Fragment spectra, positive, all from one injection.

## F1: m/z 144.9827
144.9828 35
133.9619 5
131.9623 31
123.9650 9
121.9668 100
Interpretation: Reads as inorganic or metal-containing ion. (p = 0.80). Observed at 7.4 min.

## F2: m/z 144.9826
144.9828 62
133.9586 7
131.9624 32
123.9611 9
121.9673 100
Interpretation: Reads as inorganic or metal-containing ion. (p = 0.80). Observed at 7.5 min.

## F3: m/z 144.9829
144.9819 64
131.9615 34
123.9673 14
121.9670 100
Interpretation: Reads as inorganic or metal-containing ion. (p = 0.80). Observed at 7.4 min.

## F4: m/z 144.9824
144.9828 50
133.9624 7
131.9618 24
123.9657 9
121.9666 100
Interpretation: Reads as inorganic or metal-containing ion. (p = 0.80). Observed at 7.5 min.

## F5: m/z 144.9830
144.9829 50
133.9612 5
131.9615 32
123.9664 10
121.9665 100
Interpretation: Reads as inorganic or metal-containing ion. (p = 0.80). Observed at 7.5 min.

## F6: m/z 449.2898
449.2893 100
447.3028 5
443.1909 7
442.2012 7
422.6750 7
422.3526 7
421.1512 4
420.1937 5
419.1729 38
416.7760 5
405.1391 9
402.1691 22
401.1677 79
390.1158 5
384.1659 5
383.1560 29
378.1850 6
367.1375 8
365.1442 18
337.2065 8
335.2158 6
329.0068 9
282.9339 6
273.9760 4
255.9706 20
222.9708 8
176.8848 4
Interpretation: Ion formula probably C24H42NaO6+. This ion alone may not settle the call. Some main peaks are unassigned, so the spectrum may be mixed. Observed at 7.6 min.

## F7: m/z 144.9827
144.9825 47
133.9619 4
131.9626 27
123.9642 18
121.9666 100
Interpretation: Reads as inorganic or metal-containing ion. (p = 0.80). Observed at 7.5 min.

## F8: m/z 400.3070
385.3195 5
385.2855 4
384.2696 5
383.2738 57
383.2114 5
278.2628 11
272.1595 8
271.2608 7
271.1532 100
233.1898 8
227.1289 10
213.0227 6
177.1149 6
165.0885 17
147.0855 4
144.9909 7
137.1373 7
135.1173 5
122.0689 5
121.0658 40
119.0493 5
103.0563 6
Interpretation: The ion is C22H42NO5+. This scan alone may not settle the call. (p = 0.91). Observed at 7.6 min.
Annotated peaks: m/z 119.0493 C8H7O+ | m/z 121.0658 C8H9O+ | m/z 135.1173 C10H15+ | m/z 227.1289 C12H19O4+ (C10H23NO lost) | m/z 271.1532 C14H23O5+ (C8H19N lost)

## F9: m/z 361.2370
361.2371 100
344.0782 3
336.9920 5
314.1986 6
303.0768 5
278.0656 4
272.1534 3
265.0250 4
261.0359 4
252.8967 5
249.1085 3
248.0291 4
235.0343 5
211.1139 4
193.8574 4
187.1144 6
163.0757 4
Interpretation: Ion formula probably C20H34NaO4+. This scan alone may not settle the call. Observed at 7.6 min.

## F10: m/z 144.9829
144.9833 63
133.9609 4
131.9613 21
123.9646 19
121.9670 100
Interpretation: Reads as inorganic or metal-containing ion. (p = 0.80). Observed at 7.4 min.

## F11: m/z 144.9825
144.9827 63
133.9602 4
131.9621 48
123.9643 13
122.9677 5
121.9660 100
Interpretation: Reads as inorganic or metal-containing ion. (p = 0.80). Observed at 7.5 min.

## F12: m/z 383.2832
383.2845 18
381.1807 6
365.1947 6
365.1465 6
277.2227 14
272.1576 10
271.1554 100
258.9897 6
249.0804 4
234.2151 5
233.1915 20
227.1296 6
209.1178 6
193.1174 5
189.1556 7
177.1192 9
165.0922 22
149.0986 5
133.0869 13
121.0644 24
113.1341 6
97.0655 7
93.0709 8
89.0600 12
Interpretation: Ion C22H39O5+, likely [M+H]+ of C22H38O5; structure open. This scan alone may not settle the call. (p = 0.73). Observed at 7.6 min.
Annotated peaks: m/z 93.0709 C7H9+ | m/z 97.0655 C6H9O+ | m/z 113.1341 C8H17+ | m/z 121.0644 C8H9O+ | m/z 165.0922 C10H13O2+ | m/z 209.1178 C12H17O3+ (C10H22O2 lost) | m/z 227.1296 C12H19O4+ (C10H20O lost) | m/z 233.1915 C16H25O+ (C6H14O4 lost) | m/z 271.1554 C14H23O5+ (C8H16 lost) | m/z 383.2845 C22H39O5+ (precursor)

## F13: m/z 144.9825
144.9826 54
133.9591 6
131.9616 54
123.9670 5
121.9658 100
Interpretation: Reads as inorganic or metal-containing ion. (p = 0.80). Observed at 7.5 min.

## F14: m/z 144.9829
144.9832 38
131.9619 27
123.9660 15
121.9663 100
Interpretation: Reads as inorganic or metal-containing ion. (p = 0.80). Observed at 7.4 min.

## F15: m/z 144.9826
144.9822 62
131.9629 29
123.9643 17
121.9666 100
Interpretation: Reads as inorganic or metal-containing ion. (p = 0.80). Observed at 7.5 min.

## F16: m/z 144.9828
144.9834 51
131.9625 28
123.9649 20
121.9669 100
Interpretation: Reads as inorganic or metal-containing ion. (p = 0.80). Observed at 7.3 min.

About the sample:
Sample origin: Citrus sinensis
MS platform: maXis 4G
Extract: ethanol
Strain: Valencia orange
Material: leaf
Dataset: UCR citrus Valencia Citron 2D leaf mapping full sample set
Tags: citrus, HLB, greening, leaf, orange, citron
